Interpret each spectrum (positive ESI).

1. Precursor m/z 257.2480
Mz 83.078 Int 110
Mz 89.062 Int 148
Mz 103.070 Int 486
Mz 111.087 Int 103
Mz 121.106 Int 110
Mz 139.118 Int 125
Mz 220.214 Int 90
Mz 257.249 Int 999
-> Ion formula C16H33O2+; adduct and structure open. This scan alone may not settle the call. Elutes at 459 s.

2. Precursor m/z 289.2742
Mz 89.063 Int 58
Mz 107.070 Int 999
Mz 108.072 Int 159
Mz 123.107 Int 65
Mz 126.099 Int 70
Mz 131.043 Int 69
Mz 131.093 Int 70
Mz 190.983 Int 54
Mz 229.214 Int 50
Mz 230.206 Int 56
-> Ion C17H37O3+, likely [M+H]+ of C17H36O3; structure open. This scan alone may not settle the call. Elutes at 417 s.
Possible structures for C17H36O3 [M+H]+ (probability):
  2-(2-tridecoxyethoxy)ethanol, CCCCCCCCCCCCCOCCOCCO: 0.10
  something else: 0.90

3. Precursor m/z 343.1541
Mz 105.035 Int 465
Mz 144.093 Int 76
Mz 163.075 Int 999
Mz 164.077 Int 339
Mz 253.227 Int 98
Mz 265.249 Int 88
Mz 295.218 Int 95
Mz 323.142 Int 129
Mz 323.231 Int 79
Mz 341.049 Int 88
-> [M+H]+ of C20H22O5; best candidate, uncertain: Di(propylene glycol) dibenzoate, CC(COCC(C)OC(=O)c1ccccc1)OC(=O)c1ccccc1. This scan alone may not settle the call. Elutes at 468 s.
Possible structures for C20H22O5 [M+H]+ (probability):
  Di(propylene glycol) dibenzoate, CC(COCC(C)OC(=O)c1ccccc1)OC(=O)c1ccccc1: 0.50
  2-(2-benzoyloxypropoxy)propyl benzoate, CC(COC(=O)c1ccccc1)OCC(C)OC(=O)c1ccccc1: 0.05
  something else: 0.45

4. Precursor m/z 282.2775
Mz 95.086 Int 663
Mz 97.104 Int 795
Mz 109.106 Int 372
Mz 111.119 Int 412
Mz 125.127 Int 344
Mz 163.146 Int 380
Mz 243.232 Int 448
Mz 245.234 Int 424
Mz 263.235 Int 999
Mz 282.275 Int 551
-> Low-mass fragments fit 95.086 C7H11+. Formula: undetermined. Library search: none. Elutes at 438 s.

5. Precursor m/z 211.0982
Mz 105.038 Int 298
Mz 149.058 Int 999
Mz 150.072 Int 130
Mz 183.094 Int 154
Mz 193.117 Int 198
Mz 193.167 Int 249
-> Ion formula C11H15O4+; adduct and structure open. This scan alone may not settle the call. Elutes at 432 s.

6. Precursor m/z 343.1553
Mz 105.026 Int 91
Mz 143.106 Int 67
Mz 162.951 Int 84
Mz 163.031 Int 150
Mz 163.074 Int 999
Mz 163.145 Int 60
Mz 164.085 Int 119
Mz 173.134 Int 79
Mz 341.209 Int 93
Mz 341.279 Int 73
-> [M+H]+ of C20H22O5; best candidate, uncertain: Di(propylene glycol) dibenzoate, CC(COCC(C)OC(=O)c1ccccc1)OC(=O)c1ccccc1. This scan alone may not settle the call. Elutes at 473 s.
Possible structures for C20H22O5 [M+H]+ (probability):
  Di(propylene glycol) dibenzoate, CC(COCC(C)OC(=O)c1ccccc1)OC(=O)c1ccccc1: 0.52
  3-(3-benzoyloxypropoxy)propyl benzoate, O=C(OCCCOCCCOC(=O)c1ccccc1)c1ccccc1: 0.10
  2-(2-benzoyloxypropoxy)propyl benzoate, CC(COC(=O)c1ccccc1)OCC(C)OC(=O)c1ccccc1: 0.08
  something else: 0.30

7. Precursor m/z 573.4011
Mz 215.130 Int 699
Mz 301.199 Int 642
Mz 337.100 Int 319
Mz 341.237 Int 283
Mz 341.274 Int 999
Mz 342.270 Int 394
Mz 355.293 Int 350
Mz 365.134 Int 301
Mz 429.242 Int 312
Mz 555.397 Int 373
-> Neutral losses: H2O to 555.397. Tentative composition C31H57O9+. This scan alone may not settle the call. Elutes at 445 s.

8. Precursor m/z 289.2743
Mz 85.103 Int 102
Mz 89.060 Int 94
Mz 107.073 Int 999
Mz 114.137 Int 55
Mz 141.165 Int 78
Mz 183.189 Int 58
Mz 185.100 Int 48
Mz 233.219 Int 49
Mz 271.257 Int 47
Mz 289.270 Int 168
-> Ion formula C17H37O3+; adduct and structure open. This scan alone may not settle the call. Much of the strong signal is not assigned to this ion. Elutes at 416 s.

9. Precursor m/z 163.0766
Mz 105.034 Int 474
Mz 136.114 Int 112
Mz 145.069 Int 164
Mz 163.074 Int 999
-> Tentative composition C10H11O2+. Elutes at 423 s.
Possible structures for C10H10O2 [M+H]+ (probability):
  Benzoylacetone, CC(=O)CC(=O)c1ccccc1: 0.41
  something else: 0.59

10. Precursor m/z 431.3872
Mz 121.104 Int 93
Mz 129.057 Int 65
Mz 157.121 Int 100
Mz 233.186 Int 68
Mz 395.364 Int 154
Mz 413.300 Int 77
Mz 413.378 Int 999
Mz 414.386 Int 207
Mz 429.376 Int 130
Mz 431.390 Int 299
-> Neutral losses: H2O to 413.378. Tentative composition C29H51O2+. Elutes at 474 s.

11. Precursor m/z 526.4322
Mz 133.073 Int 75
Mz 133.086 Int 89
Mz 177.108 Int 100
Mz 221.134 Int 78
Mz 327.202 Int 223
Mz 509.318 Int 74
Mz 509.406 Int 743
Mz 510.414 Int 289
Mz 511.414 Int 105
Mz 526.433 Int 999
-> Neutral losses: NH3 to 509.406. Ion C27H60NO8+, likely [M+NH4]+ of C27H56O8; structure open. Elutes at 407 s.
Possible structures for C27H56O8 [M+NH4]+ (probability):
  CCCCCCCCCCCCCOCCOCCOCCOCCOCCOCCOCCO: 0.22
  CC(C)CCCCCCCCCCOCCOCCOCCOCCOCCOCCOCCO: 0.16
  something else: 0.62

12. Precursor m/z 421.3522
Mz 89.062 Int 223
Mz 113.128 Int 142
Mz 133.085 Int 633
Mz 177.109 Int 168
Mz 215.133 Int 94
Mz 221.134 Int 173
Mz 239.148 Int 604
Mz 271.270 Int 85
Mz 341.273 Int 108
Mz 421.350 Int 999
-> Tentative composition C23H49O6+. Elutes at 398 s.

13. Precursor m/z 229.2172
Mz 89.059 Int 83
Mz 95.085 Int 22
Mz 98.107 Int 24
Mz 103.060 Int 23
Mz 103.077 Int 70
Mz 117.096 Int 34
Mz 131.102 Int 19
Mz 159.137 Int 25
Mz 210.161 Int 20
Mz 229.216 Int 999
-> Assigned ions: 159.137 C9H19O2+, 103.077 C5H11O2+, 95.085 C7H11+. Tentative composition C14H29O2+. Elutes at 418 s.

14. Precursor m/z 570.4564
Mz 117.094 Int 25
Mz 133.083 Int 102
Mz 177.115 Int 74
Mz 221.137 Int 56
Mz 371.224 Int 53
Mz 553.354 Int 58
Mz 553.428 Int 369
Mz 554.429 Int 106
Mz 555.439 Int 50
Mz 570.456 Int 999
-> Neutral losses: NH3 to 553.428. Tentative composition C29H64NO9+. This ion alone may not settle the call. Elutes at 398 s.

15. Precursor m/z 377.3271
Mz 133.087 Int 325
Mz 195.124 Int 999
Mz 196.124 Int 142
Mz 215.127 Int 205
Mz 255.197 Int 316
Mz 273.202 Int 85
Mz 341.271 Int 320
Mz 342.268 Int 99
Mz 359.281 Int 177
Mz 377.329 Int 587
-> Tentative composition C21H45O5+. Elutes at 405 s.
Possible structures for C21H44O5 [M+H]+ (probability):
  2-[2-[2-(2-tridecoxyethoxy)ethoxy]ethoxy]ethanol, CCCCCCCCCCCCCOCCOCCOCCOCCO: 0.30
  1-[2-[2-[2-(2-hexoxyethoxy)ethoxy]ethoxy]ethoxy]heptane, CCCCCCCOCCOCCOCCOCCOCCCCCC: 0.04
  something else: 0.66

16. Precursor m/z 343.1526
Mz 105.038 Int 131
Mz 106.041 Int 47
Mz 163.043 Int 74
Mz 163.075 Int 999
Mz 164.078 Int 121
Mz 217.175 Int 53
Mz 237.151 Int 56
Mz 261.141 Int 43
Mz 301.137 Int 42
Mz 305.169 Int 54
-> [M+H]+ of C20H22O5, probably Di(propylene glycol) dibenzoate, CC(COCC(C)OC(=O)c1ccccc1)OC(=O)c1ccccc1. This scan alone may not settle the call. Elutes at 472 s.
Possible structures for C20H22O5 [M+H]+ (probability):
  Di(propylene glycol) dibenzoate, CC(COCC(C)OC(=O)c1ccccc1)OC(=O)c1ccccc1: 0.75
  3-(3-benzoyloxypropoxy)propyl benzoate, O=C(OCCCOCCCOC(=O)c1ccccc1)c1ccccc1: 0.06
  2-(2-benzoyloxypropoxy)propyl benzoate, CC(COC(=O)c1ccccc1)OCC(C)OC(=O)c1ccccc1: 0.05
  something else: 0.14

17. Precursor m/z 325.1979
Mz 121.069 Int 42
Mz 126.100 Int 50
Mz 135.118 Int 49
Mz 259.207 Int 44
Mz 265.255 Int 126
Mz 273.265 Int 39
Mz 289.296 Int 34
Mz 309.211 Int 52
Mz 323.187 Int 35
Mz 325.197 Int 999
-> Low-mass fragments fit 135.118 C10H15+. Formula: undetermined. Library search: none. Elutes at 453 s.

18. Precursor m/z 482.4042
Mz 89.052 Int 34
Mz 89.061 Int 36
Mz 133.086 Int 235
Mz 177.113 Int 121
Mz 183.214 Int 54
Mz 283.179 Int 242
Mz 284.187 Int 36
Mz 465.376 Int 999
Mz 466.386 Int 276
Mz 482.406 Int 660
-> Neutral losses: NH3 to 465.376. Tentative composition C25H56NO7+. This ion alone may not settle the call. Elutes at 408 s.

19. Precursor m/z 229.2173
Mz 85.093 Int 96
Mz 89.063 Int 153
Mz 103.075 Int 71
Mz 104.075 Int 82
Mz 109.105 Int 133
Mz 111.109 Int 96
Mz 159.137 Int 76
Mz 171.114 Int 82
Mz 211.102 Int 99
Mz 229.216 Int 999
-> Ion formula C14H29O2+; adduct and structure open. This scan alone may not settle the call. Elutes at 420 s.

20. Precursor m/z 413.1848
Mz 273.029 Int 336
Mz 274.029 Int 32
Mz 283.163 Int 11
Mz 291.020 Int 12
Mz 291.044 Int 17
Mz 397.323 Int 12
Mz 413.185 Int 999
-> [M+Na]+ of C22H31O4P; best candidate, uncertain: Isodecyl diphenyl phosphate, CC(C)CCCCCCCOP(=O)(Oc1ccccc1)Oc1ccccc1. Elutes at 445 s.
Possible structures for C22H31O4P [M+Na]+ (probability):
  Isodecyl diphenyl phosphate, CC(C)CCCCCCCOP(=O)(Oc1ccccc1)Oc1ccccc1: 0.53
  decyl diphenyl phosphate, CCCCCCCCCCOP(=O)(Oc1ccccc1)Oc1ccccc1: 0.10
  3,7-dimethyloctyl diphenyl phosphate, CC(C)CCCC(C)CCOP(=O)(Oc1ccccc1)Oc1ccccc1: 0.03
  something else: 0.34

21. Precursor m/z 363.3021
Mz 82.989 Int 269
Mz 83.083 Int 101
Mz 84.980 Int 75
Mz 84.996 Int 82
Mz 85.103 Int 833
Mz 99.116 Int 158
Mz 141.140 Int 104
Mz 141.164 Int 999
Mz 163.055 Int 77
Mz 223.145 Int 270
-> Tentative composition C20H44O3P+. Elutes at 488 s.

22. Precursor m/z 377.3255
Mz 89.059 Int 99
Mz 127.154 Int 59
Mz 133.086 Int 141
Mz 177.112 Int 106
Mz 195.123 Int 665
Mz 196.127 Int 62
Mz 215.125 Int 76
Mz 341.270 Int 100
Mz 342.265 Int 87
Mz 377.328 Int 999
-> Ion C21H45O5+, likely [M+H]+ of C21H44O5; structure open. Class: Organooxygen compounds. Elutes at 401 s.
Possible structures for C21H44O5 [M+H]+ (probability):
  2-[2-[2-(2-tridecoxyethoxy)ethoxy]ethoxy]ethanol, CCCCCCCCCCCCCOCCOCCOCCOCCO: 0.37
  2-[2-[2-(2-tridecan-6-yloxyethoxy)ethoxy]ethoxy]ethanol, CCCCCCCC(CCCCC)OCCOCCOCCOCCO: 0.07
  1-[2-[2-[2-(2-hexoxyethoxy)ethoxy]ethoxy]ethoxy]heptane, CCCCCCCOCCOCCOCCOCCOCCCCCC: 0.06
  2-[2-[2-(2-tridecan-5-yloxyethoxy)ethoxy]ethoxy]ethanol, CCCCCCCCC(CCCC)OCCOCCOCCOCCO: 0.06
  1-[2-[2-[2-(2-pentoxyethoxy)ethoxy]ethoxy]ethoxy]octane, CCCCCCCCOCCOCCOCCOCCOCCCCC: 0.06
  something else: 0.38

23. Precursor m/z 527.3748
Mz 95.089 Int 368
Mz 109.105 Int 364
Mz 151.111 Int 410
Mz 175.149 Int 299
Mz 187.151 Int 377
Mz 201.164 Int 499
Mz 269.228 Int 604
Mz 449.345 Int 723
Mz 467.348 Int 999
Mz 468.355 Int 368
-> Ion formula C33H51O5+; adduct and structure open. This scan alone may not settle the call. Elutes at 475 s.
Possible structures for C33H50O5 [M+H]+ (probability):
  COC(=O)C12CCC3(C)C(=CCC4C5(C)CCC(=O)C(C)(C)C5CCC43C)C1CC(C)(C)C(OC(C)=O)C2: 0.06
  COC(=O)C12CCC(C)=C(C=CC34OC3(C)CCC3C(C)(C)C(OC(C)=O)CCC34C)C1CC(C)(C)CC2: 0.04
  something else: 0.90

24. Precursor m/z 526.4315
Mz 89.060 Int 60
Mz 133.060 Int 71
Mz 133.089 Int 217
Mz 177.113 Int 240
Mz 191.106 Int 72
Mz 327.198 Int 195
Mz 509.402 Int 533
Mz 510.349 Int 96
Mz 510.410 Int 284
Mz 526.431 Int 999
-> Tentative composition C27H60NO8+. This scan alone may not settle the call. Elutes at 408 s.

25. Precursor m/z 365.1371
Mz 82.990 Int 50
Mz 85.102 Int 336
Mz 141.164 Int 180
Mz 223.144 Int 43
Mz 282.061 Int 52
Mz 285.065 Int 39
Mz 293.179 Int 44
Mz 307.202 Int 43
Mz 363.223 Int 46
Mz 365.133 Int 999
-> Tentative composition C20H22NaO5+. This ion alone may not settle the call. Elutes at 487 s.

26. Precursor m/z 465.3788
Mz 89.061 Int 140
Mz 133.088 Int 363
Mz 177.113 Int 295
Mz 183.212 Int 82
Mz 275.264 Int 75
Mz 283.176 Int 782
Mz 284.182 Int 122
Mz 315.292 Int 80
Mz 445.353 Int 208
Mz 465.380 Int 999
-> Tentative composition C25H53O7+. This scan alone may not settle the call. Elutes at 407 s.
Possible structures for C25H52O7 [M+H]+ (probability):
  CCCCCCCCCCCCCOCCOCCOCCOCCOCCOCCO: 0.21
  CCCCCCCCC(CCCC)OCCOCCOCCOCCOCCOCCO: 0.05
  CC(C)CCCCCCCCCCOCCOCCOCCOCCOCCOCCO: 0.04
  CCCCCCCC(CCCCC)OCCOCCOCCOCCOCCOCCO: 0.04
  CCCCCCC(CCCCC)COCCOCCOCCOCCOCCOCCO: 0.04
  something else: 0.62

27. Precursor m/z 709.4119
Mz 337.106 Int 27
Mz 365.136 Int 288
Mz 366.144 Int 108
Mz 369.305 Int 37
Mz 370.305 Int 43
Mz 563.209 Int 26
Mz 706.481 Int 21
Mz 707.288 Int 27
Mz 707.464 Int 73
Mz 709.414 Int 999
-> Formula: undetermined. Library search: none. Elutes at 441 s.

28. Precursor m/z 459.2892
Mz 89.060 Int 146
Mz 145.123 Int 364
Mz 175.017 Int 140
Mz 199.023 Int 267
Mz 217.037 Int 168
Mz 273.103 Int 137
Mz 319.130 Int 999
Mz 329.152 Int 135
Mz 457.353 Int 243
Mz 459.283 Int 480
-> Tentative composition C24H43O8+. This scan alone may not settle the call. Elutes at 449 s.

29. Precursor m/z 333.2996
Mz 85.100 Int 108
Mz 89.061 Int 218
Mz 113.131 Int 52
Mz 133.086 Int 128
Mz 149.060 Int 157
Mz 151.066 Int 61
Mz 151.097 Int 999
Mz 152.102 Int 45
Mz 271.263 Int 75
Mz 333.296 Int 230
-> [M+H]+ of C19H40O4; a weak lead is 2-[2-(2-tridecoxyethoxy)ethoxy]ethanol, CCCCCCCCCCCCCOCCOCCOCCO or something close to it. Class: Organooxygen compounds. Elutes at 409 s.
Possible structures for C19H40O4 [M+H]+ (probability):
  2-[2-(2-tridecoxyethoxy)ethoxy]ethanol, CCCCCCCCCCCCCOCCOCCOCCO: 0.41
  something else: 0.59

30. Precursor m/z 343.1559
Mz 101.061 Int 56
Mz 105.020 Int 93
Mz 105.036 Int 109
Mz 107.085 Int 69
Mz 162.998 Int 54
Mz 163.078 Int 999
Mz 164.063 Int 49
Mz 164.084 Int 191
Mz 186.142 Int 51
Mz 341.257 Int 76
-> Ion formula C20H23O5+; adduct and structure open. This scan alone may not settle the call. Much of the strong signal is not assigned to this ion. Elutes at 459 s.

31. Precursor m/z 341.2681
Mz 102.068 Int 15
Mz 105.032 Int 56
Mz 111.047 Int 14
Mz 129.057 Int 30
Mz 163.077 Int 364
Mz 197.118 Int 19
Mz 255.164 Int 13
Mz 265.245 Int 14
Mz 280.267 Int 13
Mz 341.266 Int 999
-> Tentative composition C20H37O4+. This ion alone may not settle the call. Elutes at 399 s.

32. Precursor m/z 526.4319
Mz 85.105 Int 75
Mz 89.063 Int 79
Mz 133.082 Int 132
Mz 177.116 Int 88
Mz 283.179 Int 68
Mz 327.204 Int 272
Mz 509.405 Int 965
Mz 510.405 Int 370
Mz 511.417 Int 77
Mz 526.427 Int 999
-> Neutral losses: NH3 to 509.405. Tentative composition C27H60NO8+. This ion alone may not settle the call. Elutes at 402 s.

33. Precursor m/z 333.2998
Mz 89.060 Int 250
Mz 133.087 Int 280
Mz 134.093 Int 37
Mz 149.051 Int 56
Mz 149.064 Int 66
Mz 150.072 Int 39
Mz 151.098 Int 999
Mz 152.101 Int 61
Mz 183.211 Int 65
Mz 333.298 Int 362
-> Ion C19H41O4+, likely [M+H]+ of C19H40O4; structure open. This scan alone may not settle the call. Elutes at 408 s.
Possible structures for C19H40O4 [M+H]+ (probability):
  2-[2-(2-tridecoxyethoxy)ethoxy]ethanol, CCCCCCCCCCCCCOCCOCCOCCO: 0.39
  2-[2-[2-(2-pentyloctoxy)ethoxy]ethoxy]ethanol, CCCCCCC(CCCCC)COCCOCCOCCO: 0.03
  2-[2-(2-tridecan-5-yloxyethoxy)ethoxy]ethanol, CCCCCCCCC(CCCC)OCCOCCOCCO: 0.03
  2-[2-(2-tridecan-6-yloxyethoxy)ethoxy]ethanol, CCCCCCCC(CCCCC)OCCOCCOCCO: 0.03
  something else: 0.52

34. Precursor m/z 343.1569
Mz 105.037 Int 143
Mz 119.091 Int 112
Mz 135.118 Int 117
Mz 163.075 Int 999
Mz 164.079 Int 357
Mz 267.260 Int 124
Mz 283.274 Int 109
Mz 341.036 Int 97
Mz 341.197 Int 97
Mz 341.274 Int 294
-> Ion formula C20H23O5+; adduct and structure open. This scan alone may not settle the call. Elutes at 471 s.

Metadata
Species: Homo sapiens
Mass spectrometer: maXis
Material: skin swab
Extract: 80% methanol
Treatment: decomposition of donor body outdoors
Clinical group: deceased
Method: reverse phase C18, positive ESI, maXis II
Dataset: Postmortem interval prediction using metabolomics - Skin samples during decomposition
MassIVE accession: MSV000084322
